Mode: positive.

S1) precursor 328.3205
[57.071,7%] [C4H9+]; [58.066,22%] [C3H8N+]; [104.071,28%] [C4H10NO2+]; [222.075,6%]; [229.737,7%]; [328.320,100%] [precursor].
Assignment: Ion C20H42NO2+, likely [M+H]+ of C20H41NO2; structure open. Class: Carboxylic acids and derivatives. Observed at 2851 s.
Ranked candidates for C20H41NO2 [M+H]+: 2-[[(2R)-hexadecan-2-yl]amino]butanoic acid, CCCCCCCCCCCCCCC(C)NC(CC)C(=O)O 11%; hexadecyl 2-(dimethylamino)acetate, CCCCCCCCCCCCCCCCOC(=O)CN(C)C 4%; N,N-Dimethylsphingosine, CCCCCCCCCCCCCC=CC(O)C(CO)N(C)C 4%; other 81%

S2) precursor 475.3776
[53.003,3%]; [57.071,100%] [C4H9+]; [71.086,78%] [C5H11+]; [85.102,82%] [C6H13+]; [92.013,4%]; [99.117,9%] [C7H15+]; [108.882,4%]; [139.820,4%]; [149.023,88%] [C8H5O3+]; [192.248,4%]; [297.932,4%].
Assignment: Ion C30H51O4+, likely [M+H]+ of C30H50O4; structure open. Class: Benzene and substituted derivatives. Observed at 2849 s.
Ranked candidates for C30H50O4 [M+H]+: bis(9-methyldecyl) benzene-1,2-dicarboxylate, CC(C)CCCCCCCCOC(=O)c1ccccc1C(=O)OCCCCCCCCC(C)C 15%; Diundecyl phthalate, CCCCCCCCCCCOC(=O)c1ccccc1C(=O)OCCCCCCCCCCC 7%; bis(3,7,7-trimethyloctyl) benzene-1,2-dicarboxylate, CC(CCCC(C)(C)C)CCOC(=O)c1ccccc1C(=O)OCCC(C)CCCC(C)(C)C 5%; other 73%

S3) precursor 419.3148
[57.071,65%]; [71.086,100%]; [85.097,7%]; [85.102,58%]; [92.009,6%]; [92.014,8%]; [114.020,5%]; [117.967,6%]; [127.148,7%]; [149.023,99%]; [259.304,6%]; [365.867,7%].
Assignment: Fragments with one fitting formula: 127.148 C9H19+, 85.102 C6H13+. Observed at 2846 s.

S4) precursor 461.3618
[53.003,2%]; [57.071,94%] [C4H9+]; [71.086,88%] [C5H11+]; [85.102,93%] [C6H13+]; [99.118,10%] [C7H15+]; [118.903,2%]; [141.163,4%]; [142.815,2%]; [149.023,100%] [C8H5O3+]; [155.143,3%]; [167.034,6%] [C8H7O4+]; [264.728,2%]; [332.177,2%].
Assignment: [M+H]+ of C29H48O4; a weak lead is CC(C)CCCCCCCCOC(=O)c1ccccc1C(=O)OCCCCCCCC(C)C or something close to it. Class: Benzene and substituted derivatives. Observed at 2861 s.
Ranked candidates for C29H48O4 [M+H]+: CC(C)CCCCCCCCOC(=O)c1ccccc1C(=O)OCCCCCCCC(C)C 16%; 1-O-decyl 2-O-undecyl benzene-1,2-dicarboxylate, CCCCCCCCCCCOC(=O)c1ccccc1C(=O)OCCCCCCCCCC 8%; CC(C)CCCCCCCCCCOC(=O)c1ccccc1C(=O)OCCCCCC(C)C 5%; 1-O-decyl 2-O-(9-methyldecyl) benzene-1,2-dicarboxylate, CCCCCCCCCCOC(=O)c1ccccc1C(=O)OCCCCCCCCC(C)C 4%; 2-O-(8-methylnonyl) 1-O-undecyl benzene-1,2-dicarboxylate, CCCCCCCCCCCOC(=O)c1ccccc1C(=O)OCCCCCCCC(C)C 3%; other 64%

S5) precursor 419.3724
[51.028,4%]; [57.071,64%] [C4H9+]; [71.086,100%] [C5H11+]; [85.102,43%] [C6H13+]; [89.060,58%]; [127.962,5%]; [132.108,6%]; [133.086,21%]; [149.023,70%]; [178.997,7%]; [195.123,14%] [C8H19O5+]; [388.122,5%]; [414.716,7%]; [419.372,21%] [precursor].
Assignment: Best ion formula, uncertain: C24H51O5+. Observed at 2864 s.
Ranked candidates for C24H50O5 [M+H]+: 2-[2-[2-(2-hexadecoxyethoxy)ethoxy]ethoxy]ethanol, CCCCCCCCCCCCCCCCOCCOCCOCCOCCO 49%; other 51%

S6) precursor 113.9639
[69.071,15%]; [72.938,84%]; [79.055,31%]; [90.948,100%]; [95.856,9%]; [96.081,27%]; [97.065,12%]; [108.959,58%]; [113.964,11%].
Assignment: Likely iron adduct ion: FeC2H4NO+. Observed at 2866 s.

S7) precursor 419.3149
[52.022,4%]; [57.071,56%] [C4H9+]; [71.086,100%] [C5H11+]; [73.066,4%] [C4H9O+]; [85.102,49%] [C6H13+]; [89.060,81%]; [92.012,4%]; [96.119,5%]; [96.888,5%]; [107.071,6%] [C4H11O3+]; [133.086,23%]; [149.023,59%] [C8H5O3+]; [151.097,5%] [C6H15O4+]; [195.123,19%]; [316.239,4%]; [399.754,4%].
Assignment: Ion C26H43O4+, likely [M+H]+ of C26H42O4; structure open. Class: Benzene and substituted derivatives. Observed at 2867 s.
Ranked candidates for C26H42O4 [M+H]+: Diisononyl phthalate, CC(C)CCCCCCOC(=O)c1ccccc1C(=O)OCCCCCCC(C)C 30%; Bis(3,5,5-trimethylhexyl) phthalate, CC(CCOC(=O)c1ccccc1C(=O)OCCC(C)CC(C)(C)C)CC(C)(C)C 8%; Maxacalcitol, C=C1C(=CC=C2CCCC3(C)C2CCC3C(C)OCCC(C)(C)O)CC(O)CC1O 6%; bis(2,4-dimethylheptyl) benzene-1,2-dicarboxylate, CCCC(C)CC(C)COC(=O)c1ccccc1C(=O)OCC(C)CC(C)CCC 4%; CC(C)CCCCCCCOC(=O)c1ccccc1C(=O)OCCCCCC(C)C 3%; other 49%

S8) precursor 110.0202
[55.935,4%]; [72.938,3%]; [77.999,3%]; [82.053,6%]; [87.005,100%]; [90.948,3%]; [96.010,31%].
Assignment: Likely magnesium adduct ion: MgC2H4N3O+. Observed at 2861 s.

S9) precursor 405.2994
[57.071,100%] [C4H9+]; [71.086,29%] [C5H11+]; [85.102,25%] [C6H13+]; [92.011,11%]; [103.119,7%]; [108.993,8%]; [128.095,8%]; [149.023,88%] [C8H5O3+].
Assignment: Ion C25H41O4+, likely [M+H]+ of C25H40O4; structure open. Class: Benzene and substituted derivatives. Observed at 2845 s.
Ranked candidates for C25H40O4 [M+H]+: 1-O-heptyl 2-O-(8-methylnonyl) benzene-1,2-dicarboxylate, CCCCCCCOC(=O)c1ccccc1C(=O)OCCCCCCCC(C)C 20%; CC(C)CCCCCCCOC(=O)c1ccccc1C(=O)OCCCCC(C)C (in silico) 10%; CC(C)CCCCCCOC(=O)c1ccccc1C(=O)OCCCCCC(C)C 5%; CCCCCCCCCCOC(=O)c1ccccc1C(=O)OC(C(C)C)C(C)C 4%; other 61%

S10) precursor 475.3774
[53.003,4%] [C3HO+]; [57.071,100%] [C4H9+]; [71.086,82%] [C5H11+]; [85.102,82%] [C6H13+]; [92.011,6%]; [99.117,11%] [C7H15+]; [149.023,81%] [C8H5O3+]; [258.025,5%]; [348.080,5%].
Assignment: Ion C30H51O4+, likely [M+H]+ of C30H50O4; structure open. Class: Benzene and substituted derivatives. Observed at 2871 s.
Ranked candidates for C30H50O4 [M+H]+: bis(9-methyldecyl) benzene-1,2-dicarboxylate, CC(C)CCCCCCCCOC(=O)c1ccccc1C(=O)OCCCCCCCCC(C)C 15%; Diundecyl phthalate, CCCCCCCCCCCOC(=O)c1ccccc1C(=O)OCCCCCCCCCCC 7%; bis(3,7,7-trimethyloctyl) benzene-1,2-dicarboxylate, CC(CCCC(C)(C)C)CCOC(=O)c1ccccc1C(=O)OCCC(C)CCCC(C)(C)C 5%; other 73%

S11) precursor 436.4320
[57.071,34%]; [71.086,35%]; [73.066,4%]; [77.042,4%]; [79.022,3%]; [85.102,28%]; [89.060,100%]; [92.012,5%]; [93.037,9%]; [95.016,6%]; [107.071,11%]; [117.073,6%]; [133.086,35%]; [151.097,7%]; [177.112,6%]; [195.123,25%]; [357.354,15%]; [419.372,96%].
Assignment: Fragments with one fitting formula: 107.071 C4H11O3+, 89.060 C4H9O2+, 85.102 C6H13+. Possible markers: 89.060 (polyethylene glycol unit). Observed at 2869 s.

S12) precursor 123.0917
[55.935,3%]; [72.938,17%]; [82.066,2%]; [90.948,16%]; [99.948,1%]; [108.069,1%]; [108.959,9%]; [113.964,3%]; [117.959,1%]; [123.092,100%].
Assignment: Best ion formula, uncertain: C7H11N2+. This spectrum alone may not be enough to confirm it. Observed at 2863 s.

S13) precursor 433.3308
[53.003,5%] [C3HO+]; [57.071,60%] [C4H9+]; [71.086,91%] [C5H11+]; [85.102,71%] [C6H13+]; [92.011,5%]; [99.117,3%]; [127.148,3%]; [141.164,3%]; [149.023,100%] [C8H5O3+]; [167.034,2%]; [208.792,2%]; [289.179,3%].
Assignment: Ion C27H45O4+, likely [M+H]+ of C27H44O4; structure open. Class: Benzene and substituted derivatives. Observed at 2870 s.
Ranked candidates for C27H44O4 [M+H]+: CC(C)CCCCCCCOC(=O)c1ccccc1C(=O)OCCCCCCC(C)C 14%; 2-O-decyl 1-O-nonyl benzene-1,2-dicarboxylate, CCCCCCCCCCOC(=O)c1ccccc1C(=O)OCCCCCCCCC 9%; other 77%

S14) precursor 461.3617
[53.003,3%]; [57.071,93%] [C4H9+]; [71.086,89%] [C5H11+]; [81.071,2%]; [85.102,87%] [C6H13+]; [99.117,7%] [C7H15+]; [141.164,3%]; [149.023,100%] [C8H5O3+]; [155.143,4%] [C10H19O+]; [167.033,2%]; [289.181,2%]; [307.188,3%].
Assignment: [M+H]+ of C29H48O4; a weak lead is CC(C)CCCCCCCCOC(=O)c1ccccc1C(=O)OCCCCCCCC(C)C or something close to it. Class: Benzene and substituted derivatives. Observed at 2839 s.
Ranked candidates for C29H48O4 [M+H]+: CC(C)CCCCCCCCOC(=O)c1ccccc1C(=O)OCCCCCCCC(C)C 16%; 1-O-decyl 2-O-undecyl benzene-1,2-dicarboxylate, CCCCCCCCCCCOC(=O)c1ccccc1C(=O)OCCCCCCCCCC 8%; CC(C)CCCCCCCCCCOC(=O)c1ccccc1C(=O)OCCCCCC(C)C 5%; 1-O-decyl 2-O-(9-methyldecyl) benzene-1,2-dicarboxylate, CCCCCCCCCCOC(=O)c1ccccc1C(=O)OCCCCCCCCC(C)C 4%; 2-O-(8-methylnonyl) 1-O-undecyl benzene-1,2-dicarboxylate, CCCCCCCCCCCOC(=O)c1ccccc1C(=O)OCCCCCCCC(C)C 3%; other 64%

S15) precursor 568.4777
[57.071,39%] [C4H9+]; [63.054,6%]; [71.086,22%] [C5H11+]; [83.086,8%] [C6H11+]; [85.102,32%] [C6H13+]; [87.045,8%] [C4H7O2+]; [89.060,100%]; [97.102,8%] [C7H13+]; [133.086,41%]; [177.111,13%]; [285.174,7%]; [327.201,9%]; [375.251,7%]; [551.451,71%]; [568.476,39%] [precursor].
Assignment: [M+NH4]+ of C30H62O8; a weak lead is CCCCCCCCCCCCCCCCOCCOCCOCCOCCOCCOCCOCCO or something close to it. Class: Organooxygen compounds. Observed at 2854 s.
Ranked candidates for C30H62O8 [M+NH4]+: CCCCCCCCCCCCCCCCOCCOCCOCCOCCOCCOCCOCCO 64%; other 36%

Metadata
Instrument: Q Exactive
Material: sewage sludge
Method: iterative inclusion list acquisition
Title: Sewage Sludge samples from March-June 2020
